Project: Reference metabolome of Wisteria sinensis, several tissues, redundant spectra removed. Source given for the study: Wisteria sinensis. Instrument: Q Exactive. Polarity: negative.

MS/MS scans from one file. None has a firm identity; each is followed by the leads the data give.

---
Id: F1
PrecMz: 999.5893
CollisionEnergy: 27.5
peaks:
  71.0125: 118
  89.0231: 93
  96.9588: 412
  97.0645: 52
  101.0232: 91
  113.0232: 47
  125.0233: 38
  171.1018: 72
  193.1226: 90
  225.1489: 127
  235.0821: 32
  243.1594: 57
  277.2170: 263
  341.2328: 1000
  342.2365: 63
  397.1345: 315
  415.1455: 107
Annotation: Best ion formula, uncertain: C52H87O18-.
Assigned peaks: 171.1018: C9H15O3-; 193.1226: C12H17O2-; 225.1489: C13H21O3-; 243.1594: C13H23O4-; 277.2170: C18H29O2-; 341.2328: C19H33O5-; 397.1345: C15H25O12-; 415.1455: C15H27O13-

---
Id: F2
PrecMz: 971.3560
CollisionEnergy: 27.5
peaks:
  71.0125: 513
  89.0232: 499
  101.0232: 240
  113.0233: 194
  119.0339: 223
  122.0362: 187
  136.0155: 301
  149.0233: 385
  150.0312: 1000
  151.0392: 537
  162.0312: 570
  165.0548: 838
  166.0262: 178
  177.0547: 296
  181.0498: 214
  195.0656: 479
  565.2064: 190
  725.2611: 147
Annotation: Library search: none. No confident formula. Fragments with one fitting formula: 166.0262 C6H4N3O3-, 150.0312 C6H4N3O2-, 122.0362 C5H4N3O-.

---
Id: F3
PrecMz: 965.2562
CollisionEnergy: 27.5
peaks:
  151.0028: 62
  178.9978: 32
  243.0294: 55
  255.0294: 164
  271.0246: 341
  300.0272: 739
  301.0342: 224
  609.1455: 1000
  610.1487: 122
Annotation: Best ion formula, uncertain: C43H49O25-.
Assigned peaks: 243.0294: C13H7O5-; 300.0272: C15H8O7-•; 609.1455: C27H29O16-

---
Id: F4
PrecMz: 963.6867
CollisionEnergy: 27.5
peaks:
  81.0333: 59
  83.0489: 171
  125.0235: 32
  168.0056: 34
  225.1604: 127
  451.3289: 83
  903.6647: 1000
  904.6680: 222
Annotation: Tentatively O=C1CCCCC(=O)NCCCCCCNC(=O)CCCCC(=O)NCCCCCCNC(=O)CCCCC(=O)NCCCCCCNC(=O)CCCCC(=O)NCCCCCCN1 (C48H88N8O8, [M+CH3COO]-).
Chance of each structure for C48H88N8O8 [M+CH3COO]-: O=C1CCCCC(=O)NCCCCCCNC(=O)CCCCC(=O)NCCCCCCNC(=O)CCCCC(=O)NCCCCCCNC(=O)CCCCC(=O)NCCCCCCN1: 0.65; other: 0.35
Assigned peaks: 225.1604: C12H21N2O2-; 903.6647: C48H87N8O8-

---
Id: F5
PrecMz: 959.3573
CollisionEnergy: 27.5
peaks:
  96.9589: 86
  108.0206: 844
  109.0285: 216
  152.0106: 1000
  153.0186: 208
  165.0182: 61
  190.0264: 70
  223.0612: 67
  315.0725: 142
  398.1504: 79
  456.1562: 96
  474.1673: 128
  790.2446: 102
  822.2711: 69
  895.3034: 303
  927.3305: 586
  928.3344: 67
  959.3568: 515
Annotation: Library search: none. No confident formula. Losses from the precursor: CH4O to 927.3305. Fragments with one fitting formula: 108.0206 C4H2N3O-.

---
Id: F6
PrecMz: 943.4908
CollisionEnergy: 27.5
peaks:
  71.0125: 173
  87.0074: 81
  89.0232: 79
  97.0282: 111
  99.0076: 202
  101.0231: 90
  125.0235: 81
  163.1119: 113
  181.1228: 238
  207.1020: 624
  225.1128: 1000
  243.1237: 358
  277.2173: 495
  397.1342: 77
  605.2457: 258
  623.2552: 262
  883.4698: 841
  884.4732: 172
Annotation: Best ion formula, uncertain: C47H75O19-.
Assigned peaks: 181.1228: C11H17O2-; 207.1020: C12H15O3-; 225.1128: C12H17O4-; 243.1237: C12H19O5-; 277.2173: C18H29O2-; 605.2457: C27H41O15-; 623.2552: C27H43O16-; 883.4698: C45H71O17-

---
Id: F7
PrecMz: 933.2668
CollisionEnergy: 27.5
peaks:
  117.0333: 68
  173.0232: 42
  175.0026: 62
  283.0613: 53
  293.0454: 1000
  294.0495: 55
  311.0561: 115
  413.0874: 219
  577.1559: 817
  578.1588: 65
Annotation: Best ion formula, uncertain: C43H49O23-.
Assigned peaks: 283.0613: C16H11O5-; 293.0454: C17H9O5-; 311.0561: C17H11O6-; 413.0874: C21H17O9-; 577.1559: C27H29O14-

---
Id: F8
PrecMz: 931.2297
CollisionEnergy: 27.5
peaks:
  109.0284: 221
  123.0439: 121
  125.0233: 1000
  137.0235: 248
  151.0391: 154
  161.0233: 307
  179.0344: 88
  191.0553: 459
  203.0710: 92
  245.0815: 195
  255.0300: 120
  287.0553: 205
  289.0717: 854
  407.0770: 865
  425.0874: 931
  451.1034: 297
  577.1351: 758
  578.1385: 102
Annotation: C46H43O21-; most likely C45H42O19 as [M+HCOO]-. No structure assigned.
Assigned peaks: 137.0235: C7H5O3-; 179.0344: C9H7O4-; 191.0553: C7H11O6-; 203.0710: C12H11O3-; 245.0815: C14H13O4-; 289.0717: C15H13O6-; 407.0770: C22H15O8-; 425.0874: C22H17O9-; 451.1034: C24H19O9-; 577.1351: C30H25O12-

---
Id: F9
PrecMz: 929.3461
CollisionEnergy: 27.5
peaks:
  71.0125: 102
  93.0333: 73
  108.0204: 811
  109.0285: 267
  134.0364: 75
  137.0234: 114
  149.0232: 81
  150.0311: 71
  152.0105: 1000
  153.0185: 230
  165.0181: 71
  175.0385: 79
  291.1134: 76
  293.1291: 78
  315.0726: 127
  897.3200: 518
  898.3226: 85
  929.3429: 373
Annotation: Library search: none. No confident formula. Losses from the precursor: CH4O to 897.3200. Fragments with one fitting formula: 150.0311 C6H4N3O2-, 108.0204 C4H2N3O-.

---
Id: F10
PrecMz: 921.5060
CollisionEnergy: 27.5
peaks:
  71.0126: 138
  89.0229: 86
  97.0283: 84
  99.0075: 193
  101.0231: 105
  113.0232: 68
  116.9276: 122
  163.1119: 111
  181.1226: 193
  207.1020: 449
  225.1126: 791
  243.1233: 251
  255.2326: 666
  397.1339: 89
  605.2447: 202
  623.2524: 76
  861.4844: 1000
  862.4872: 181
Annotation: Best ion formula, uncertain: C45H77O19-.
Assigned peaks: 181.1226: C11H17O2-; 207.1020: C12H15O3-; 225.1126: C12H17O4-; 243.1233: C12H19O5-; 255.2326: C16H31O2-; 605.2447: C27H41O15-; 861.4844: C43H73O17-

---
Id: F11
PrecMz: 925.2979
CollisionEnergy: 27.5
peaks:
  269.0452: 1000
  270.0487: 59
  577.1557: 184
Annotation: Best ion formula, uncertain: C42H53O23-.
Assigned peaks: 269.0452: C15H9O5-; 577.1557: C27H29O14-

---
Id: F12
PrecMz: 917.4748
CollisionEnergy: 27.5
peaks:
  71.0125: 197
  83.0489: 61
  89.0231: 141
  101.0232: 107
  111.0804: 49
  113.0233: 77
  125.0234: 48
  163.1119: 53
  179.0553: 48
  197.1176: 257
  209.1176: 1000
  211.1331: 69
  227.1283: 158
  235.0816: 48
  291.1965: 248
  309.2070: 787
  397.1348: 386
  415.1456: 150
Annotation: Best ion formula, uncertain: C45H73O19-.
Assigned peaks: 179.0553: C6H11O6-; 197.1176: C11H17O3-; 209.1176: C12H17O3-; 227.1283: C12H19O4-; 235.0816: C9H15O7-; 291.1965: C18H27O3-; 309.2070: C18H29O4-; 397.1348: C15H25O12-; 415.1456: C15H27O13-

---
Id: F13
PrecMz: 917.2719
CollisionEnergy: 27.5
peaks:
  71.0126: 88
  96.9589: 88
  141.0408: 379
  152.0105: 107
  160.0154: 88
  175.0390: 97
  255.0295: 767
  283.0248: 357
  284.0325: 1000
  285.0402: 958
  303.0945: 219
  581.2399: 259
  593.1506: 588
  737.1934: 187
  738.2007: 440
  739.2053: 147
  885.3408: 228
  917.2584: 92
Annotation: C43H49O22-; most likely C43H52O23 as [M-H-H2O]-. No structure assigned.
Assigned peaks: 141.0408: C3H9O6-; 284.0325: C15H8O6-•; 285.0402: C15H9O6-; 303.0945: C9H19O11-; 581.2399: C32H37O10-; 593.1506: C27H29O15-; 737.1934: C33H37O19-; 738.2007: C33H38O19-•

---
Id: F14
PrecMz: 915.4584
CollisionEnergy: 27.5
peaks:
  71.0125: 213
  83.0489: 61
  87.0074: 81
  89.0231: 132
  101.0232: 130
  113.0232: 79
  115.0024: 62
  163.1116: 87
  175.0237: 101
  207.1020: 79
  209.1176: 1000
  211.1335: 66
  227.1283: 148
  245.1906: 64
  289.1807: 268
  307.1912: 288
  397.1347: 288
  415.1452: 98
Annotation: Best ion formula, uncertain: C45H71O19-.
Assigned peaks: 207.1020: C12H15O3-; 209.1176: C12H17O3-; 211.1335: C12H19O3-; 227.1283: C12H19O4-; 245.1906: C17H25O-; 289.1807: C18H25O3-; 307.1912: C18H27O4-; 397.1347: C15H25O12-; 415.1452: C15H27O13-

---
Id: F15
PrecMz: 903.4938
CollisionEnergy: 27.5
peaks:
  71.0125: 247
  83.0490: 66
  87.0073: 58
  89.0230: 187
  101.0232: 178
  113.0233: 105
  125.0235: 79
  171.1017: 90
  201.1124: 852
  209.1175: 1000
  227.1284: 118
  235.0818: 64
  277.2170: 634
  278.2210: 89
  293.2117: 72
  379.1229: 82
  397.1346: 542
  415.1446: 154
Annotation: Best ion formula, uncertain: C45H75O18-.
Assigned peaks: 201.1124: C10H17O4-; 209.1175: C12H17O3-; 227.1284: C12H19O4-; 235.0818: C9H15O7-; 277.2170: C18H29O2-; 293.2117: C18H29O3-; 397.1346: C15H25O12-

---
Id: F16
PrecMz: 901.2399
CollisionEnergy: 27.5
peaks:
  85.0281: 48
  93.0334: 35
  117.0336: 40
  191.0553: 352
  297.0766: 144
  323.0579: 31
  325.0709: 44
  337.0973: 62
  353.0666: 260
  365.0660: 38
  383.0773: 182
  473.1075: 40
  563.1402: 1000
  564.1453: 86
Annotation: Tentatively COc1cc(C=CC(=O)OCC2OC(c3c(OC4OCC(O)(CO)C4O)c(C4OC(CO)C(O)C(O)C4O)c(O)c4c(=O)cc(-c5ccc(O)cc5)oc34)C(O)C(O)C2O)ccc1O or a related isomer (C42H46O22, [M-H]-). Likely class: Flavonoids.
Assigned peaks: 191.0553: C7H11O6-; 297.0766: C17H13O5-; 353.0666: C19H13O7-; 383.0773: C20H15O8-; 563.1402: C26H27O14-

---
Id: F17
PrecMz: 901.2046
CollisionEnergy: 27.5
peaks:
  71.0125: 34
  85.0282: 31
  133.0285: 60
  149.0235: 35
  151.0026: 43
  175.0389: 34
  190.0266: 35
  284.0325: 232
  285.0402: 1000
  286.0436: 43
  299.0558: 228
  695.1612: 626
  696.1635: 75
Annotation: Best ion formula, uncertain: C41H41O23-. Likely class: Flavonoids.
Assigned peaks: 284.0325: C15H8O6-•; 285.0402: C15H9O6-; 299.0558: C16H11O6-; 695.1612: C34H31O16-

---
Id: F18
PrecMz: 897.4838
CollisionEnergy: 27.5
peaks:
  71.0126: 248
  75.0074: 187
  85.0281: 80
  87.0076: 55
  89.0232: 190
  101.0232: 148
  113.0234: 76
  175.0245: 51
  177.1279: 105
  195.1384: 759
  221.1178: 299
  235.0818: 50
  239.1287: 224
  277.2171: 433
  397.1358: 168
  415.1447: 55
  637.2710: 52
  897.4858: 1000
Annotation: Best ion formula, uncertain: C46H73O17-.
Assigned peaks: 175.0245: C6H7O6-; 177.1279: C12H17O-; 195.1384: C12H19O2-; 221.1178: C13H17O3-; 235.0818: C9H15O7-; 239.1287: C13H19O4-; 277.2171: C18H29O2-; 397.1358: C15H25O12-; 637.2710: C28H45O16-; 897.4858: C46H73O17- precursor

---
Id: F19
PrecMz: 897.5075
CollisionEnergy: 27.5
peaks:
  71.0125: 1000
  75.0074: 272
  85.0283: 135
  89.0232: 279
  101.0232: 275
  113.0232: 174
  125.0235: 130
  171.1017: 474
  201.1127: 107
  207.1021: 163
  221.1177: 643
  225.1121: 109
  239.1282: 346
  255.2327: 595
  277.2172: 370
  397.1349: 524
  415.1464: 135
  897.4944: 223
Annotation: C43H77O19-; most likely C43H78O19 as [M-H]-. No structure assigned.
Assigned peaks: 125.0235: C6H5O3-; 201.1127: C10H17O4-; 207.1021: C12H15O3-; 221.1177: C13H17O3-; 239.1282: C13H19O4-; 255.2327: C16H31O2-; 277.2172: C18H29O2-; 397.1349: C15H25O12-; 415.1464: C15H27O13-

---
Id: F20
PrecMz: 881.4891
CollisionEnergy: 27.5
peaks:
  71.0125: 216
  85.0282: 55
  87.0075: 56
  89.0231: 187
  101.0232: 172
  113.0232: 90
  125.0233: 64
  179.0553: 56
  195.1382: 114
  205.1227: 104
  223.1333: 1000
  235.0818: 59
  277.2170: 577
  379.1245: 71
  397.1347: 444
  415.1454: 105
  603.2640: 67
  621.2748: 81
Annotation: Best ion formula, uncertain: C46H73O16-.
Assigned peaks: 179.0553: C6H11O6-; 195.1382: C12H19O2-; 205.1227: C13H17O2-; 223.1333: C13H19O3-; 235.0818: C9H15O7-; 277.2170: C18H29O2-; 379.1245: C15H23O11-; 397.1347: C15H25O12-; 415.1454: C15H27O13-

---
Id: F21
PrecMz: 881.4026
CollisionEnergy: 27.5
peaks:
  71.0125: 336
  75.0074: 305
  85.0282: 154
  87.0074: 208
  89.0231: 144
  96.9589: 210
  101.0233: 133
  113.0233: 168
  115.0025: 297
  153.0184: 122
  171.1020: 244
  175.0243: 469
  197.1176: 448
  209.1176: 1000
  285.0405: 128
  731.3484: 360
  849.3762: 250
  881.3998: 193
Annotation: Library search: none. No confident formula. Losses from the precursor: CH4O to 849.3762.

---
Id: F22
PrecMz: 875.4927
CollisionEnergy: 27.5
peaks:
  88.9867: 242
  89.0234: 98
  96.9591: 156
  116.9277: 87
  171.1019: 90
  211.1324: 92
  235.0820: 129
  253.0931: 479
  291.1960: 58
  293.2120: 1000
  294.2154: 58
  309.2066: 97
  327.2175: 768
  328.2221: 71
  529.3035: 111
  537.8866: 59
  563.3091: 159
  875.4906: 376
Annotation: Best ion formula, uncertain: C45H76ClO14-.
Assigned peaks: 171.1019: C9H15O3-; 235.0820: C9H15O7-; 253.0931: C9H17O8-; 291.1960: C18H27O3-; 293.2120: C18H29O3-; 309.2066: C18H29O4-; 327.2175: C18H31O5-; 529.3035: C27H45O10-; 563.3091: C27H47O12-; 875.4906: C45H76ClO14- precursor

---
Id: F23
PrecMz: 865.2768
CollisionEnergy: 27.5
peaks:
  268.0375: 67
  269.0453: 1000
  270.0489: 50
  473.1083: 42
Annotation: Best ion formula, uncertain: C40H49O21-.
Assigned peaks: 269.0453: C15H9O5-; 473.1083: C23H21O11-

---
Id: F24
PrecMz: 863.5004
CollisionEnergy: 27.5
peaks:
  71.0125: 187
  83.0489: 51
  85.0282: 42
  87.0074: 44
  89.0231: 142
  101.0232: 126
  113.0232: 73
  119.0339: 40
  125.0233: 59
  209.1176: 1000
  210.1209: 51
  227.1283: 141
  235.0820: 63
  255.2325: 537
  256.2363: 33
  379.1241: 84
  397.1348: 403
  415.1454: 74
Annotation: Best ion formula, uncertain: C43H75O17-.
Assigned peaks: 209.1176: C12H17O3-; 227.1283: C12H19O4-; 235.0820: C9H15O7-; 255.2325: C16H31O2-; 379.1241: C15H23O11-; 397.1348: C15H25O12-; 415.1454: C15H27O13-

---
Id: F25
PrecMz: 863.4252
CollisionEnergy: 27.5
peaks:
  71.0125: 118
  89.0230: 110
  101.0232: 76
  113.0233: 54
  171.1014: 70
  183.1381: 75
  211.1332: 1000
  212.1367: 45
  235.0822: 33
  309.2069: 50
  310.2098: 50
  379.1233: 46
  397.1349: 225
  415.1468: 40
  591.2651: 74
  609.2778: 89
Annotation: Best ion formula, uncertain: C41H67O19-.
Assigned peaks: 211.1332: C12H19O3-; 309.2069: C18H29O4-; 397.1349: C15H25O12-; 415.1468: C15H27O13-; 591.2651: C27H43O14-; 609.2778: C27H45O15-
